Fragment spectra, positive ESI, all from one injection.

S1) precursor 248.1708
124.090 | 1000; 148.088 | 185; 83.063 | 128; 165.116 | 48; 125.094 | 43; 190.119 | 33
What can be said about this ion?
Composition C12H19N6+; not identified further. The selected precursor is its M+1 isotope peak. Retention time: 8.8 min.

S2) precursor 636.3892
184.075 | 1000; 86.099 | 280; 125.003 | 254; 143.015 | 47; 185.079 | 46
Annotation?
Ion formula probably C31H59NO10P+. Retention time: 8.8 min.

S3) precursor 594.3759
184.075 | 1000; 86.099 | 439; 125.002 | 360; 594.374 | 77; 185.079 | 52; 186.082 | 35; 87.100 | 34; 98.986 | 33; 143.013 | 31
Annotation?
Probably PC 21:1;O, C29H57NO9P, as [M]+. (p = 0.82). Retention time: 8.8 min.

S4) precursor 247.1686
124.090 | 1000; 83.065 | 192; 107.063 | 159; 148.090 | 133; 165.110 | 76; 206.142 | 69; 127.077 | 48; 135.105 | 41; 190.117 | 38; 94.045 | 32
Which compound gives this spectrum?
Ion formula probably C12H19N6+. This scan alone may not settle the call. Some main peaks are unassigned, so the spectrum may be mixed. Retention time: 8.8 min.

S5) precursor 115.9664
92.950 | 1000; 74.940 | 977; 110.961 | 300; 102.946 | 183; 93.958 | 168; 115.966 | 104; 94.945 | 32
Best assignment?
Likely inorganic or metal-containing ion. (p = 0.80). Retention time: 8.9 min.

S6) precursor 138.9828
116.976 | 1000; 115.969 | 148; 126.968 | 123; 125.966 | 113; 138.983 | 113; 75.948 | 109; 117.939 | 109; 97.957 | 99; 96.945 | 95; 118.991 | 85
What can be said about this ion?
Likely inorganic or metal-containing ion. (p = 0.80). Retention time: 9.0 min.

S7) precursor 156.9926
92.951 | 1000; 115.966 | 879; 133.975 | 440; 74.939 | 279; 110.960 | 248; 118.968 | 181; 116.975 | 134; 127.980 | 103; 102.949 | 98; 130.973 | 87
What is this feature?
Likely inorganic or metal-containing ion. (p = 0.80). Retention time: 9.0 min.

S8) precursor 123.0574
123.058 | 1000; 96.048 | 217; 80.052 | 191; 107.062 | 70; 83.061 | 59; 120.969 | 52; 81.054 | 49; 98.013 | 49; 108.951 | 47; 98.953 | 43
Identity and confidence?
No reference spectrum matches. No confident formula. Mass differences fit HNCO to 80.052. Low-mass fragments fit 83.061 C4H7N2+. Retention time: 9.0 min.

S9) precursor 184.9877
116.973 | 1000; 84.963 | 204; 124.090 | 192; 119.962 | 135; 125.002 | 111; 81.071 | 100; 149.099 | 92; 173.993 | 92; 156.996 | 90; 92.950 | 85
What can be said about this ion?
Likely inorganic or metal-containing ion. This scan alone may not settle the call. (p = 0.72). Retention time: 9.1 min.

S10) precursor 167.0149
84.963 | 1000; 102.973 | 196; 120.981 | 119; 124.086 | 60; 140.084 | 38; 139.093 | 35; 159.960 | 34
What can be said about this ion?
Likely inorganic or metal-containing ion. (p = 0.80). Retention time: 9.1 min.

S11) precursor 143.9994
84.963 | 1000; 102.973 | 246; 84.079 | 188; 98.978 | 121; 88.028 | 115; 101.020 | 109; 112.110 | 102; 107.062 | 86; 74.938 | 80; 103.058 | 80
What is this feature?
Likely inorganic or metal-containing ion. This scan alone may not settle the call. (p = 0.70). Retention time: 9.2 min.

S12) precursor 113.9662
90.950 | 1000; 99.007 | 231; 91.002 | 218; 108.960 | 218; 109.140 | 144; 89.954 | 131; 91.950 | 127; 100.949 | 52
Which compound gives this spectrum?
Likely inorganic or metal-containing ion. This scan alone may not settle the call. (p = 0.58). Retention time: 9.4 min.

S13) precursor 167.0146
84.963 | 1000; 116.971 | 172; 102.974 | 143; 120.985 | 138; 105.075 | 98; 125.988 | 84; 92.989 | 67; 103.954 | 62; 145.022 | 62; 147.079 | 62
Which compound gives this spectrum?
Likely inorganic or metal-containing ion. (p = 0.80). Retention time: 9.7 min.

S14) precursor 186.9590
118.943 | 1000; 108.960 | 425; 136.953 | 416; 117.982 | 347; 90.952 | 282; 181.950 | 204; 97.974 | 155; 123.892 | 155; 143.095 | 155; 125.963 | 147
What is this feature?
Likely inorganic or metal-containing ion. This scan alone may not settle the call. (p = 0.75). Retention time: 9.7 min.

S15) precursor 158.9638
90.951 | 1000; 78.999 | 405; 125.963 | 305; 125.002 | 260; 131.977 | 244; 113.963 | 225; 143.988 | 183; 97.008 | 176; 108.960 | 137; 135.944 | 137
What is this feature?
Likely inorganic or metal-containing ion. (p = 0.80). Retention time: 9.8 min.

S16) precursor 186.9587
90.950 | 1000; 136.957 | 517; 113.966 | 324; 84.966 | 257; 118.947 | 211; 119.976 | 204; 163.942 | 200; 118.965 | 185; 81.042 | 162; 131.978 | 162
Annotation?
Likely inorganic or metal-containing ion. This scan alone may not settle the call. (p = 0.75). Retention time: 10.2 min.

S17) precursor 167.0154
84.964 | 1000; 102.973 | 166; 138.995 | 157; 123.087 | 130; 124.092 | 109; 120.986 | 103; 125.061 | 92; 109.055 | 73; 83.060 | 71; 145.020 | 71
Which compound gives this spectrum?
Likely inorganic or metal-containing ion. (p = 0.80). Retention time: 10.3 min.

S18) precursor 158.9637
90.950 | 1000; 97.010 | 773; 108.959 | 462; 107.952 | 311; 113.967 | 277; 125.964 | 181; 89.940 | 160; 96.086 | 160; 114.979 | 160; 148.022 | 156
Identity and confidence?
Likely inorganic or metal-containing ion. This scan alone may not settle the call. (p = 0.78). Retention time: 10.3 min.

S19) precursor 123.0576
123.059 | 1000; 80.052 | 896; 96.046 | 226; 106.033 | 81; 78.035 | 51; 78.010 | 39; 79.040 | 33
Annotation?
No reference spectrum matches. No confident formula. Mass differences fit HCN to 96.046, HNCO to 80.052. Retention time: 10.4 min.

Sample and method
Organism: Mus musculus
Mass spectrometer: maXis
Study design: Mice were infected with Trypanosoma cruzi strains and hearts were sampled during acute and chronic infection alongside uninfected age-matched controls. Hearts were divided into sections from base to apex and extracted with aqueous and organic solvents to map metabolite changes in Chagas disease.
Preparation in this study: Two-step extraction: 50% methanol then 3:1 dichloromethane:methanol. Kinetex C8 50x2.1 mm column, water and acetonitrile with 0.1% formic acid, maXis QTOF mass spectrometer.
Material: heart tissue
Health: uninfected control
Title: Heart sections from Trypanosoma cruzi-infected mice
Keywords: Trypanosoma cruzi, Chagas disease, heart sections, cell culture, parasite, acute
